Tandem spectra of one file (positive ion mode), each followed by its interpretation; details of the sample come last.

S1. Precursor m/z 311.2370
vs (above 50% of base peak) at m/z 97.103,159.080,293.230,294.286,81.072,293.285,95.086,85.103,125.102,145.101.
Tentative composition C22H31O+. May be an in-source fragment. RT 683 s.

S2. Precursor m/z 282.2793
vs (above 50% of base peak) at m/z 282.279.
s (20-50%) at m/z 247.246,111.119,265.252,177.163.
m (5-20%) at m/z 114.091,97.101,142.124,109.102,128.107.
Composition C18H36NO+; not identified further. RT 683 s.

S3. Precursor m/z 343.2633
vs (above 50% of base peak) at m/z 343.264 [precursor].
s (20-50%) at m/z 311.237.
m (5-20%) at m/z 147.118 [C11H15+],131.086 [C10H11+],133.102 [C10H13+],161.134 [C12H17+],145.102 [C11H13+],119.086 [C9H11+],121.103 [C9H13+],269.228 [C20H29+ (C3H6O2 lost)].
Tentative composition C23H35O2+. (p = 0.80). RT 681 s.

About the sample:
Source: Mus musculus
Acquired on: maXis 4G
Extract: methanol
Setting: germ-free
Dose: undiluted
Material: peripheral blood plasma
Title: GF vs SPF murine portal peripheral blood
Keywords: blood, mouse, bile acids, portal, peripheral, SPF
